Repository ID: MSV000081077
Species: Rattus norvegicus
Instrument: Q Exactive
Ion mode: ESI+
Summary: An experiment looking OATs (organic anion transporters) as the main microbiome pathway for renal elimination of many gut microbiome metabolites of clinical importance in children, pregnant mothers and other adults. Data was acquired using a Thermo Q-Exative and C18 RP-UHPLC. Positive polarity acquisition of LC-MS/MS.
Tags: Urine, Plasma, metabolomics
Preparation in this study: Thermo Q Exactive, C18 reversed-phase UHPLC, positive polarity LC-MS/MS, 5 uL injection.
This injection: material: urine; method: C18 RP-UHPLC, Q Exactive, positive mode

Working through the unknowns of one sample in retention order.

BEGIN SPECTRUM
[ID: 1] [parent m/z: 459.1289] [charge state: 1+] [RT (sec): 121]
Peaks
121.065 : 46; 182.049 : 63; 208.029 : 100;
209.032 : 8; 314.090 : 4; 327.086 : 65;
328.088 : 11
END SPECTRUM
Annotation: [M+H]+ of C16H22N6O8S, probably CSc1nc(NC(=O)NC(C(=O)O)C(C)O)c2ncn(C3OC(CO)C(O)C3O)c2n1.
Candidates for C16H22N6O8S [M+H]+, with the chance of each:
CSc1nc(NC(=O)NC(C(=O)O)C(C)O)c2ncn(C3OC(CO)C(O)C3O)c2n1, p=0.73
none of these, p=0.27
Assigned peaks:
m/z 121.065 C8H9O+
m/z 182.049 C6H8N5S+
m/z 208.029 C7H6N5OS+
m/z 327.086 C11H15N6O4S+ (piece *n1cnc2c(NC(=O)NC(C(=O)O)C(C)O)nc(SC)nc21)

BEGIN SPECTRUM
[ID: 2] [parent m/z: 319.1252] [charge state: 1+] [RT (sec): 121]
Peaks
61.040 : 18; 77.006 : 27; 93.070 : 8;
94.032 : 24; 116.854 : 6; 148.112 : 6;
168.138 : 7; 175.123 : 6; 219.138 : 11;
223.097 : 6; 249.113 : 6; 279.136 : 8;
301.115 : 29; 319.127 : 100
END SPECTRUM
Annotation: Ion formula probably C14H20N2NaO5+. Another ion of the same compound would help confirm this.

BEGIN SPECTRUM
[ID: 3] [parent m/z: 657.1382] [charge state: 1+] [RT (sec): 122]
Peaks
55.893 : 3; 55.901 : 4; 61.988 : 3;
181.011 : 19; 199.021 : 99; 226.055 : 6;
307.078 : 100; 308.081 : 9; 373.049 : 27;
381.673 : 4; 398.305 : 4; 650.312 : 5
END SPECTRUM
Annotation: Formula candidates: C24H30N2NaO18+ (78% of fragment height). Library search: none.

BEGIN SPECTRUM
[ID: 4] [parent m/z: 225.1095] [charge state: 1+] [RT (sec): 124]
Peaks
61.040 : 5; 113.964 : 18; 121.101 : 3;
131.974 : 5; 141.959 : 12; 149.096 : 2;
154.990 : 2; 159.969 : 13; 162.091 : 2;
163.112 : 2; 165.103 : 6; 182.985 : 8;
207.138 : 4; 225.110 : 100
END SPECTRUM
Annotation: Ion formula probably C10H18NaO4+. This spectrum alone may not be enough to confirm it.

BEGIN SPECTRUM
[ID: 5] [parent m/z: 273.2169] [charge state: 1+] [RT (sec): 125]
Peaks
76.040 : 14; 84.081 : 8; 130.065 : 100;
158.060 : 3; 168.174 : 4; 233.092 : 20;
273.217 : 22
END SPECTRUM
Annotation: Formula candidates: C14H29N2O3+ (77% of fragment height). The first would be C14H28N2O3 as [M+H]+. If C14H29N2O3+: peaks explained: 130.065 C9H8N+, 84.081 C5H10N+, 76.040 C2H6NO2+. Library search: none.

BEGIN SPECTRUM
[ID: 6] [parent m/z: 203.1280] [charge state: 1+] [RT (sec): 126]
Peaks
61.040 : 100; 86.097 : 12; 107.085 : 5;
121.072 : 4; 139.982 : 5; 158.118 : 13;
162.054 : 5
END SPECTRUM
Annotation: By mass alone: 158.118 C8H16NO2+, 86.097 C5H12N+. No formula scored well. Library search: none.

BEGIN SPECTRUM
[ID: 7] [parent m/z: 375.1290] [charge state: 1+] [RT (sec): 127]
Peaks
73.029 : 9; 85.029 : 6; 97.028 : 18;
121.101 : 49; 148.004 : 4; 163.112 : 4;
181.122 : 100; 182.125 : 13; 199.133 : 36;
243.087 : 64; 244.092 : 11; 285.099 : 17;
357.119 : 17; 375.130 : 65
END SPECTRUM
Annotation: Losses from the precursor: H2O to 357.119, C5H8O4 to 243.087. By mass alone: 121.101 C9H13+, 97.028 C5H5O2+, 85.029 C4H5O2+, 73.029 C3H5O2+. Formula candidates: C17H19N4O6+ (79% of fragment height). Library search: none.

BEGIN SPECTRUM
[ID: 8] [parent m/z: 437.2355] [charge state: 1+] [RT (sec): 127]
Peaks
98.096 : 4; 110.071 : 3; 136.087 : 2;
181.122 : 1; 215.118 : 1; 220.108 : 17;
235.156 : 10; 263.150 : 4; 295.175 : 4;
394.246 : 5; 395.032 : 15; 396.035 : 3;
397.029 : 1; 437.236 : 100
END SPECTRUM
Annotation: Ion formula C18H38NaO10+; adduct and structure open. Another ion of the same compound would help confirm this.

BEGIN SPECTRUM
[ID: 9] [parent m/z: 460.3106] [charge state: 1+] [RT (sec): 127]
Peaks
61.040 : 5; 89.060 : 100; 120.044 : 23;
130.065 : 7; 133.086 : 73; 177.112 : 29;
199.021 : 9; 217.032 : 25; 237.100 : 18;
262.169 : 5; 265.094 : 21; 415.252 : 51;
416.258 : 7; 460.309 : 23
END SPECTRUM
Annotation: Ion formula probably C20H46NO10+.
Assigned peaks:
m/z 89.060 C4H9O2+
m/z 133.086 C6H13O3+
m/z 177.112 C8H17O4+
m/z 415.252 C18H39O10+
m/z 460.309 precursor

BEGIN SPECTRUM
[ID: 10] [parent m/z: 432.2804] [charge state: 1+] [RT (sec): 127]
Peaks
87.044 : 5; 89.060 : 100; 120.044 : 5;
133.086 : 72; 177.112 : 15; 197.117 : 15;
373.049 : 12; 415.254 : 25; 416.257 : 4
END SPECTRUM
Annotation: [M+NH4]+ of C18H38O10, probably Nonaethylene glycol, OCCOCCOCCOCCOCCOCCOCCOCCOCCO.
Candidates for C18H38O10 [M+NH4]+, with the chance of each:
Nonaethylene glycol, OCCOCCOCCOCCOCCOCCOCCOCCOCCO, p=0.86
none of these, p=0.14
Assigned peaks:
m/z 87.044 C4H7O2+
m/z 89.060 C4H9O2+ (piece *CCOCCO)
m/z 133.086 C6H13O3+ (piece *CCOCCOCCO)
m/z 177.112 C8H17O4+ (piece *CCOCCOCCOCCO)
m/z 197.117 C11H17O3+
m/z 415.254 C18H39O10+

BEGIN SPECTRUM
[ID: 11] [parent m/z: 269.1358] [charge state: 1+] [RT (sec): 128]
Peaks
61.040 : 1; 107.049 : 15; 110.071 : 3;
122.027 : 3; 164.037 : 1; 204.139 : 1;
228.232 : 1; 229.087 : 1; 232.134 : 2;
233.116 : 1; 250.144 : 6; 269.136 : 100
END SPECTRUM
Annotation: Likely formula C12H22O5 ([M+Na]+, ion C12H22NaO5+). Another ion of the same compound would help confirm this.
Assigned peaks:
m/z 107.049 C7H7O+
m/z 269.136 precursor

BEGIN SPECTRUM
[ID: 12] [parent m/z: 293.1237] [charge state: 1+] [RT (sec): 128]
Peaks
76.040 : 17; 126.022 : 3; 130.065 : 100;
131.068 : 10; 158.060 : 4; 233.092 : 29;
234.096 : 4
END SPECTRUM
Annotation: By mass alone: 130.065 C9H8N+, 76.040 C2H6NO2+. Possible markers: 130.065 (indole methylene). Formula candidates: C13H17N4O4+ (90% of fragment height). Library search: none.

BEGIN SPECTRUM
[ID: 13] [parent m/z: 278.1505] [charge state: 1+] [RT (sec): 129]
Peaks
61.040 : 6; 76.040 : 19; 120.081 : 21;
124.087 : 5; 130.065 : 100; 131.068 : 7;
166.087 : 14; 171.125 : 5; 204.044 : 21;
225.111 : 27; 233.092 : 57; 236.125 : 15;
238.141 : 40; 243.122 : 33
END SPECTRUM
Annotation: Losses from the precursor: C2H7N to 233.092. By mass alone: 166.087 C9H12NO2+, 130.065 C9H8N+, 124.087 C6H10N3+, 120.081 C8H10N+, 76.040 C2H6NO2+. Possible markers: 130.065 (indole methylene), 120.081 (phenylalanine immonium). No formula scored well. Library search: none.

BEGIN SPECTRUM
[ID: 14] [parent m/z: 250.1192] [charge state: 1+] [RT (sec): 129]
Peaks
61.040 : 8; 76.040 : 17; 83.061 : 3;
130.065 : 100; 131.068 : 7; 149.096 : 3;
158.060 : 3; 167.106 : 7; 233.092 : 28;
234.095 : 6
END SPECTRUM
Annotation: Losses from the precursor: NH3 to 233.092. Formula candidates: C12H16N3O3+ (67% of fragment height). If C12H16N3O3+: assigned ions: 233.092 C12H13N2O3+, 167.106 C10H15O2+, 130.065 C9H8N+, 76.040 C2H6NO2+. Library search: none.

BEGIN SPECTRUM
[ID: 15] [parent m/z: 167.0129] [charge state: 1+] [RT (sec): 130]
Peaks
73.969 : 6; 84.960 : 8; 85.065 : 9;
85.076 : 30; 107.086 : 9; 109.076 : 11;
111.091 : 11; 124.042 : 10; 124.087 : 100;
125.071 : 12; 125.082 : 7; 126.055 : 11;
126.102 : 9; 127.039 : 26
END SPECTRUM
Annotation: No formula scored well. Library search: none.

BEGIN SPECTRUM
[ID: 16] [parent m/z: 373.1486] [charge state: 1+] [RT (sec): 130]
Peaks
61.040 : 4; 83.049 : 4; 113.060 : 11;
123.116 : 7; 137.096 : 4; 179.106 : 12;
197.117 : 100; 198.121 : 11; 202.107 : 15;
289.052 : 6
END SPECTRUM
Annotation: Likely formula C17H24O9 ([M+H]+, ion C17H25O9+).
Candidates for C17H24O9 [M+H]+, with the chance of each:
Glycosylatelactone A, CCc1c(OC2OC(C(=O)O)C(O)C(O)C2O)cc(C(C)CC)oc1=O, p=0.11
none of these, p=0.89
Assigned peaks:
m/z 113.060 C6H9O2+
m/z 123.116 C9H15+
m/z 137.096 C9H13O+
m/z 179.106 C11H15O2+
m/z 197.117 C11H17O3+

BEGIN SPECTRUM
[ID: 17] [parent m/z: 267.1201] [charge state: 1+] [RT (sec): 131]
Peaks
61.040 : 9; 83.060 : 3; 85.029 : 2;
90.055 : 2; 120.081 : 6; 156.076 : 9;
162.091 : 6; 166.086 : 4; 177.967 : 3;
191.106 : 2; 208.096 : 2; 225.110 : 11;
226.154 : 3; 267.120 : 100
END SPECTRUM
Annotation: Losses from the precursor: C2H2O to 225.110. By mass alone: 156.076 C6H10N3O2+, 120.081 C8H10N+, 90.055 C3H8NO2+, 85.029 C4H5O2+, 83.060 C4H7N2+. Possible markers: 120.081 (phenylalanine immonium). Formula candidates: C10H15N6O3+ (73% of fragment height). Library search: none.

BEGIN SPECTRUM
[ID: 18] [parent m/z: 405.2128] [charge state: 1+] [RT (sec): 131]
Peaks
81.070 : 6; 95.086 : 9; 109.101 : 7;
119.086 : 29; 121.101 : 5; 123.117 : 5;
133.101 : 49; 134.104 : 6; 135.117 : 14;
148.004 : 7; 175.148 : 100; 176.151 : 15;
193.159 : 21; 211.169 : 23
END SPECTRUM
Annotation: Likely formula C19H32O9 ([M+H]+, ion C19H33O9+).
Assigned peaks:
m/z 81.070 C6H9+
m/z 95.086 C7H11+
m/z 109.101 C8H13+
m/z 119.086 C9H11+
m/z 121.101 C9H13+
m/z 123.117 C9H15+
m/z 133.101 C10H13+
m/z 135.117 C10H15+
m/z 175.148 C13H19+
m/z 193.159 C13H21O+
m/z 211.169 C13H23O2+

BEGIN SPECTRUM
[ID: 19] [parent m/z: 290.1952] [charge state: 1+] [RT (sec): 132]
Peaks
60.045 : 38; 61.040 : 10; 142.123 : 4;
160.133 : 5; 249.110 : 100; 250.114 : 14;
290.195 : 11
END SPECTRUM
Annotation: By mass alone: 160.133 C8H18NO2+, 60.045 C2H6NO+. No formula scored well. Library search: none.

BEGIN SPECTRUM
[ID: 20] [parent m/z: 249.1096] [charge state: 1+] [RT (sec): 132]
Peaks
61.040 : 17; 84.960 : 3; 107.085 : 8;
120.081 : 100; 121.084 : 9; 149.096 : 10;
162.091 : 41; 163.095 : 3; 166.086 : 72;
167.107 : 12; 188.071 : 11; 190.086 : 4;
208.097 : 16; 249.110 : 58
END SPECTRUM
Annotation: By mass alone: 149.096 C10H13O+, 120.081 C8H10N+, 107.085 C8H11+. Possible markers: 120.081 (phenylalanine immonium). No formula scored well. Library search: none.

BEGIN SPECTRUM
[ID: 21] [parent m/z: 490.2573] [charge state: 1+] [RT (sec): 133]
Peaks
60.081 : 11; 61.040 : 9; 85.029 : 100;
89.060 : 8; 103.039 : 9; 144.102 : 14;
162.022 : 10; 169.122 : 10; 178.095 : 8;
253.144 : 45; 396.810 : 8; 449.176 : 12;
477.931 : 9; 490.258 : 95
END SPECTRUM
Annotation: By mass alone: 169.122 C10H17O2+, 144.102 C7H14NO2+, 103.039 C4H7O3+, 89.060 C4H9O2+, 85.029 C4H5O2+, 60.081 C3H10N+. Possible markers: 85.029 (the acylcarnitine marker). Formula candidates: C22H40N3O7S+ (75% of fragment height). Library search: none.

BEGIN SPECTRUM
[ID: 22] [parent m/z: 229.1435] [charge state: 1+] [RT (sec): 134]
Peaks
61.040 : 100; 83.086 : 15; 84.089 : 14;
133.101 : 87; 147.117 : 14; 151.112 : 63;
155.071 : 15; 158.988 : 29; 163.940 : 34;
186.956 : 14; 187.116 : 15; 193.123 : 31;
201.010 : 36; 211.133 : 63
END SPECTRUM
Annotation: Ion formula probably C12H21O4+.
Candidates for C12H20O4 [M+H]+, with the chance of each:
12-hydroxy-9,10-dihydrojasmonic acid, O=C(O)CC1CCC(=O)C1CCCCCO, p=0.10
11-hydroxy-9,10-dihydrojasmonic acid, CC(O)CCCC1C(=O)CCC1CC(=O)O, p=0.06
methyl 8,8-dimethyl-1,4-dioxaspiro[4.5]decane-6-carboxylate, COC(=O)C1CC(C)(C)CCC12OCCO2, p=0.03
none of these, p=0.81
Assigned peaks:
m/z 83.086 C6H11+
m/z 133.101 C10H13+
m/z 147.117 C11H15+
m/z 151.112 C10H15O+
m/z 155.071 C8H11O3+
m/z 193.123 C12H17O2+
m/z 211.133 C12H19O3+

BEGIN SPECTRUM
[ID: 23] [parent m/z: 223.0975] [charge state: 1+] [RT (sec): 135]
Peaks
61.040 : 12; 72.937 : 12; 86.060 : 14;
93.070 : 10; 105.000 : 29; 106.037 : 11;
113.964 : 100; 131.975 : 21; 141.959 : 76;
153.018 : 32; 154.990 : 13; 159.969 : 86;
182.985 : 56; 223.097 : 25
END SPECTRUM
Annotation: By mass alone: 93.070 C7H9+, 86.060 C4H8NO+. No formula scored well. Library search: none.

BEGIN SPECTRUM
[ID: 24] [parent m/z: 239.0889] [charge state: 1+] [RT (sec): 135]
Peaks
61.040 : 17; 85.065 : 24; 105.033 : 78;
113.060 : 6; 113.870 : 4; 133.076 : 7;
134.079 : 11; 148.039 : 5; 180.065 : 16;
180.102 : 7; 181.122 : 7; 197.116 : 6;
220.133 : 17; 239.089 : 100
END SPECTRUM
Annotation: By mass alone: 133.076 C8H9N2+, 113.060 C6H9O2+, 85.065 C5H9O+. Formula candidates: C8H11N6O3+ (47% of fragment height). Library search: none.

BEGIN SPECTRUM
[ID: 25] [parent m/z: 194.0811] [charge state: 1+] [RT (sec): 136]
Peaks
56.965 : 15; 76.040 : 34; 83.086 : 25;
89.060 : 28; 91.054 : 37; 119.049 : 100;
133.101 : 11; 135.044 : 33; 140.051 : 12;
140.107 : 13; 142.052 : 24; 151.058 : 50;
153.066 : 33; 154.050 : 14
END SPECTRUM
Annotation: [M+H]+ of C10H11NO3; a weak lead is 4-Methylhippuric acid, Cc1ccc(C(=O)NCC(=O)O)cc1 or something close to it.
Candidates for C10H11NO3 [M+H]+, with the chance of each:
3-Methylhippuric acid, Cc1cccc(C(=O)NCC(=O)O)c1, p=0.23
4-Methylhippuric acid, Cc1ccc(C(=O)NCC(=O)O)cc1, p=0.11
2-Methylhippuric Acid, Cc1ccccc1C(=O)NCC(=O)O, p=0.05
none of these, p=0.61
Assigned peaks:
m/z 76.040 C2H6NO2+
m/z 89.060 C4H9O2+
m/z 91.054 C7H7+
m/z 119.049 C8H7O+
m/z 135.044 C8H7O2+
m/z 154.050 C7H8NO3+

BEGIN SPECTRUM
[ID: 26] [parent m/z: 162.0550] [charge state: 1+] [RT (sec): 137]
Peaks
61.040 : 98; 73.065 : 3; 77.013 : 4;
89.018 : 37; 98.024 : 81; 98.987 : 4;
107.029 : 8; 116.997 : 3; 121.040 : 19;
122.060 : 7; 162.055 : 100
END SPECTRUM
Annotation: Ion formula C9H8NO2+; adduct and structure open. Another ion of the same compound would help confirm this.

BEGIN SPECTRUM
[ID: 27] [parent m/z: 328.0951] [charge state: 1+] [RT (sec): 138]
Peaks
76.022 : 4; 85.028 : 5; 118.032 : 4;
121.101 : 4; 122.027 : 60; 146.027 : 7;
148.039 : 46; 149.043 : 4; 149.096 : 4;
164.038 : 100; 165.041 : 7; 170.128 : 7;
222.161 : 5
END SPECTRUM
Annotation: Likely formula C13H14N2O5S ([M+NH4]+, ion C13H18N3O5S+). Another ion of the same compound would help confirm this.
Assigned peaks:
m/z 85.028 C4H5O2+
m/z 118.032 C4H8NOS+
m/z 121.101 C9H13+
m/z 122.027 C3H8NO2S+
m/z 146.027 C5H8NO2S+
m/z 148.039 C8H6NO2+
m/z 164.038 C5H10NO3S+

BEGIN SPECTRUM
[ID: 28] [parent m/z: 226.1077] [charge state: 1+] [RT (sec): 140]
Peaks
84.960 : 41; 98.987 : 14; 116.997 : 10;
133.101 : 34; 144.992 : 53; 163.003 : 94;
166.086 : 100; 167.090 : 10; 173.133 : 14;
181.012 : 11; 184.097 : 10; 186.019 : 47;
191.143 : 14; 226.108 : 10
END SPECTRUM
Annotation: Losses from the precursor: C2H4O2 to 166.086. No formula scored well. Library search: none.

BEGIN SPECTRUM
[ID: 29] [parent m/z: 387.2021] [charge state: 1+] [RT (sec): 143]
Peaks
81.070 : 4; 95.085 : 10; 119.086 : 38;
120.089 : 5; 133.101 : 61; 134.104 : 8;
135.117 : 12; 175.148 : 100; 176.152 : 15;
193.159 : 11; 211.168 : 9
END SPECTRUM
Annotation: Likely formula C19H30O8 ([M+H]+, ion C19H31O8+).
Assigned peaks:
m/z 81.070 C6H9+
m/z 95.085 C7H11+
m/z 119.086 C9H11+
m/z 133.101 C10H13+
m/z 135.117 C10H15+
m/z 175.148 C13H19+
m/z 193.159 C13H21O+
m/z 211.168 C13H23O2+
